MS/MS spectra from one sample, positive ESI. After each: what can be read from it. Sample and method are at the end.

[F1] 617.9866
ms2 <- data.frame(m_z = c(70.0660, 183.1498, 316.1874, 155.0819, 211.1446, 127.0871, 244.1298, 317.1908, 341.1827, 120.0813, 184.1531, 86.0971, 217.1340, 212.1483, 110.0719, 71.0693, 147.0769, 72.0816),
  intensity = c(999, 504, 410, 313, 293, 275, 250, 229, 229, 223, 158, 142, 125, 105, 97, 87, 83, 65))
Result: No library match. Formula: undetermined. By mass alone: 155.0819 C7H11N2O2+, 147.0769 C5H11N2O3+, 127.0871 C6H11N2O+, 120.0813 C8H10N+, 110.0719 C5H8N3+, 86.0971 C5H12N+. Often a marker: 120.0813 (phenylalanine immonium); isomers are possible. RT 517 s.

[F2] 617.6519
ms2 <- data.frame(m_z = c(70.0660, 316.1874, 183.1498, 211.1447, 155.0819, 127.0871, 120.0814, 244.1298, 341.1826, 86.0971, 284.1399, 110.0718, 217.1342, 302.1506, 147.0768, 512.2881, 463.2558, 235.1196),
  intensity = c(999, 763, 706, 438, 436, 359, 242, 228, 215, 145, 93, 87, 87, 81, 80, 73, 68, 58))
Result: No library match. Formula: undetermined. By mass alone: 155.0819 C7H11N2O2+, 147.0768 C5H11N2O3+, 127.0871 C6H11N2O+, 120.0814 C8H10N+, 110.0718 C5H8N3+, 86.0971 C5H12N+. Often a marker: 120.0814 (phenylalanine immonium); isomers are possible. RT 518 s.

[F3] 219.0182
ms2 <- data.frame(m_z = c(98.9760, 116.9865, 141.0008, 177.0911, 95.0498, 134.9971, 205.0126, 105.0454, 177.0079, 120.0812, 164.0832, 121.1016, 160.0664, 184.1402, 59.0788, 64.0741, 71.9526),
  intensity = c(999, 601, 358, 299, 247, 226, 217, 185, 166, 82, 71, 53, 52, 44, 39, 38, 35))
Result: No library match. Formula: undetermined. Mass differences fit C2H2O to 177.0079. By mass alone: 105.0454 C6H5N2+. RT 518 s.

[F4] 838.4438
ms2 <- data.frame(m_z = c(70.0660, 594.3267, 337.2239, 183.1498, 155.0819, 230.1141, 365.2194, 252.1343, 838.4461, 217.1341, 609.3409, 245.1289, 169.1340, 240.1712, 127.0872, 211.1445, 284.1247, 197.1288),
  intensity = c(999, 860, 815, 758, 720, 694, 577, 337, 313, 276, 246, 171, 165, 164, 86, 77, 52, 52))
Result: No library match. Formula: undetermined. By mass alone: 169.1340 C9H17N2O+, 155.0819 C7H11N2O2+, 127.0872 C6H11N2O+. RT 519 s.

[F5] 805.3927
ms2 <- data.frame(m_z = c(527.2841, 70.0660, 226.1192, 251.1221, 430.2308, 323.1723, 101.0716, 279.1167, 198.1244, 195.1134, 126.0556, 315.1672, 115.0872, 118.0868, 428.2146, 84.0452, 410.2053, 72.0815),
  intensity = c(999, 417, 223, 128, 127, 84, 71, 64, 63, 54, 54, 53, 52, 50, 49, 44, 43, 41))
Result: Ion C37H57N8O10S+, likely [M+H]+ of C37H56N8O10S; structure open. RT 519 s.
Ranked candidates for C37H56N8O10S [M+H]+: CSCCC(N)C(=O)NC(Cc1ccccc1)C(=O)N1CCCC1C(=O)N1CCCC1C(=O)NC(CCC(N)=O)C(=O)NC(CO)C(=O)NC(C(=O)O)C(C)C (in silico), p=0.10 | none of these, p=0.90
Fragment ions: 70.0660 = C4H8N+ | 72.0815 = C4H10N+ | 84.0452 = C4H6NO+ | 101.0716 = C4H9N2O+ | 115.0872 = C5H11N2O+ | 118.0868 = C5H12NO2+ | 126.0556 = C6H8NO2+ | 198.1244 = C9H16N3O2+ | 226.1192 = C10H16N3O3+ | 315.1672 = C13H23N4O5+ | 323.1723 = C15H23N4O4+ | 410.2053 = C18H28N5O6+ | 430.2308 = C18H32N5O7+

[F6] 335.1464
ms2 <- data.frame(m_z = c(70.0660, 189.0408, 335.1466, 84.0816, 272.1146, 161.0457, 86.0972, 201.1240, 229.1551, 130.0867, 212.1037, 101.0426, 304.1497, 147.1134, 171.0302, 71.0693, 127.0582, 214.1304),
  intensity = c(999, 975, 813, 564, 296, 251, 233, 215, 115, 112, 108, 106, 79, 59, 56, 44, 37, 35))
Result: Ion C14H27N2O3S2+, likely [M+H]+ of C14H26N2O3S2; structure open. RT 519 s.
Ranked candidates for C14H26N2O3S2 [M+H]+: Lipoyllysine, NC(CCCCNC(=O)CCCCC1CCSS1)C(=O)O, p=0.49 | none of these, p=0.51
Fragment ions: 70.0660 = C4H8N+ | 84.0816 = C5H10N+ | 86.0972 = C5H12N+ | 101.0426 = C5H9S+ | 130.0867 = C6H12NO2+ | 147.1134 = C6H15N2O2+ (loss of C8H12OS2) | 161.0457 = C7H13S2+ (loss of C7H14N2O3) | 171.0302 = C8H11S2+ (loss of C6H16N2O3) | 189.0408 = C8H13OS2+ (loss of C6H14N2O2) | 201.1240 = C9H17N2O3+ (loss of C5H10S2) | 229.1551 = C11H21N2O3+ (loss of C3H6S2) | 272.1146 = C13H22NOS2+ (loss of CH5NO2) | 335.1466 = C14H27N2O3S2+ (precursor)

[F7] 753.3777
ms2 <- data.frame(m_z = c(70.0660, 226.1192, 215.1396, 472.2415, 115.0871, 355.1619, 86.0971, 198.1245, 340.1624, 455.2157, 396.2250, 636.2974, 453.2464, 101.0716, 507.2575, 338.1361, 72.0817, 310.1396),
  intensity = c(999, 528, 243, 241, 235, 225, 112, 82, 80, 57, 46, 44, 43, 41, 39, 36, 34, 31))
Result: Ion C33H53N8O12+, likely [M+H]+ of C33H52N8O12; structure open. RT 522 s.
Ranked candidates for C33H52N8O12 [M+H]+: CC(C)CC(NC(=O)CNC(=O)C1CCC(=O)N1)C(=O)N1CCCC1C(=O)NC(CCC(N)=O)C(=O)NC(CCC(=O)O)C(=O)NC(C(=O)O)C(C)C (in silico), p=0.06 | CCC(C)C(NC(=O)CNC(=O)C1CCC(=O)N1)C(=O)N1CCCC1C(=O)NC(CCC(N)=O)C(=O)NC(CCC(=O)O)C(=O)NC(C(=O)O)C(C)C (in silico), p=0.04 | none of these, p=0.90
Fragment ions: 70.0660 = C4H8N+ | 86.0971 = C5H12N+ | 101.0716 = C4H9N2O+ | 115.0871 = C5H11N2O+ | 198.1245 = C9H16N3O2+ | 215.1396 = C10H19N2O3+ | 226.1192 = C10H16N3O3+

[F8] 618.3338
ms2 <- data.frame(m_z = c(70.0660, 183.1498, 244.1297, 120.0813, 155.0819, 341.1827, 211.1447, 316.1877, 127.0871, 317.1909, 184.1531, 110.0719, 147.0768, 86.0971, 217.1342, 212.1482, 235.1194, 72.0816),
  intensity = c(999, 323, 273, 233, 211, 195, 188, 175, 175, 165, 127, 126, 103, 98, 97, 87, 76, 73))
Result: Tentative composition C30H45N6O8+. The selected precursor is its M+1 isotope peak. RT 522 s.

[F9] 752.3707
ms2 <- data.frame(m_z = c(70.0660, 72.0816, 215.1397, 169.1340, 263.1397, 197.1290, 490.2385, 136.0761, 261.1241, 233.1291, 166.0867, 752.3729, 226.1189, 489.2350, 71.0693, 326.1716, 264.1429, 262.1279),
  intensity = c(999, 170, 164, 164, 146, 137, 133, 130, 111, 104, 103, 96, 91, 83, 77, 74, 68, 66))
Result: Ion C38H51N6O10+, likely [M+H]+ of C38H50N6O10; structure open. The selected precursor is its M+1 isotope peak. RT 523 s.

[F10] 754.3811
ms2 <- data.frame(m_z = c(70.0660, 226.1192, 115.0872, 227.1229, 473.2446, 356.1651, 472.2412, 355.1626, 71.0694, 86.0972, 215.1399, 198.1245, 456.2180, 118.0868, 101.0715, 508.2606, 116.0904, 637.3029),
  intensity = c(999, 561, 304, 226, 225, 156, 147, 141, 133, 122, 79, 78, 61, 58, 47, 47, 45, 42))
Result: Tentative composition C33H53N8O12+. The selected precursor is its M+1 isotope peak. RT 523 s.

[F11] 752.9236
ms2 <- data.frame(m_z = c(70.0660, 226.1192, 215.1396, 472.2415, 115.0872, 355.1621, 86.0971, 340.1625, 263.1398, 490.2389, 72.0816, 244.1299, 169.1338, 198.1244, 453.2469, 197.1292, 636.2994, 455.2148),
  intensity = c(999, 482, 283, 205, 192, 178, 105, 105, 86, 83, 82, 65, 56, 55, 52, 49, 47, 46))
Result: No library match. Formula: undetermined. By mass alone: 169.1338 C9H17N2O+, 115.0872 C5H11N2O+, 86.0971 C5H12N+. RT 525 s.

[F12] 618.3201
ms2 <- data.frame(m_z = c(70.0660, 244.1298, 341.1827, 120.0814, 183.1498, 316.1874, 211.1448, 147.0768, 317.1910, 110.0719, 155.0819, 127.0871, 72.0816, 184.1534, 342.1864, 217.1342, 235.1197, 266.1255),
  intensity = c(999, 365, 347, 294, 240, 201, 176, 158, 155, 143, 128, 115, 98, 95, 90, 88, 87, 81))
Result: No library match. Formula: undetermined. By mass alone: 155.0819 C7H11N2O2+, 147.0768 C5H11N2O3+, 127.0871 C6H11N2O+, 120.0814 C8H10N+, 110.0719 C5H8N3+. Often a marker: 120.0814 (phenylalanine immonium); isomers are possible. RT 525 s.

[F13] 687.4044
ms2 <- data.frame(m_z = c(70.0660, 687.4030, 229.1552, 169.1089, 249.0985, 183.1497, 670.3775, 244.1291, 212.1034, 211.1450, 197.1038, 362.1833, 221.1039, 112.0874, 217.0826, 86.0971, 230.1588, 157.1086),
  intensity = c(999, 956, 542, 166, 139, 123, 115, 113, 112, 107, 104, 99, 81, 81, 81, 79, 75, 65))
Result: Tentative composition C33H52N9O7+. The selected precursor is its M+1 isotope peak. RT 525 s.

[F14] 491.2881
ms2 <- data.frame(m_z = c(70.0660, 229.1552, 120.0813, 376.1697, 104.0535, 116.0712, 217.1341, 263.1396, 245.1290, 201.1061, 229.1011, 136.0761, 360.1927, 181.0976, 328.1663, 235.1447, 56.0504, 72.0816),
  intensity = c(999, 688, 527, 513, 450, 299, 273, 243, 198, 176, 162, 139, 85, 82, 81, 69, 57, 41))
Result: Ion C25H39N4O6+, likely [M+H]+ of C25H38N4O6; structure open. RT 526 s.
Fragment ions: 56.0504 = C3H6N+ | 70.0660 = C4H8N+ | 72.0816 = C4H10N+ | 116.0712 = C5H10NO2+ | 120.0813 = C8H10N+ | 136.0761 = C8H10NO+ | 181.0976 = C9H13N2O2+ | 217.1341 = C13H17N2O+ | 229.1011 = C18H13+ | 229.1552 = C11H21N2O3+ | 235.1447 = C13H19N2O2+ | 245.1290 = C14H17N2O2+ | 263.1396 = C14H19N2O3+ | 328.1663 = C18H22N3O3+ (loss of C7H17NO3) | 360.1927 = C19H26N3O4+ (loss of C6H13NO2)

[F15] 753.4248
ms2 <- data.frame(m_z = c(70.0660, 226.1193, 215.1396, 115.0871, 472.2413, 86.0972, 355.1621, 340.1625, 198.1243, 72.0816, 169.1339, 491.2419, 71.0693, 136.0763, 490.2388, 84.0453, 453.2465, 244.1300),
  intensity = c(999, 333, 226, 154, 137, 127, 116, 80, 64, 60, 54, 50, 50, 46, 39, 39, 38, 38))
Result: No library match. Formula: undetermined. By mass alone: 169.1339 C9H17N2O+, 115.0871 C5H11N2O+, 86.0972 C5H12N+. RT 526 s.

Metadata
Sample origin: Pseudomonas frederiksbergensis
Mass spectrometer: Q Exactive
Preparation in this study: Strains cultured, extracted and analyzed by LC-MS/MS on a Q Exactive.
Strain: OS210
Data set: Tiny Earth JGI strains Batch 1
MassIVE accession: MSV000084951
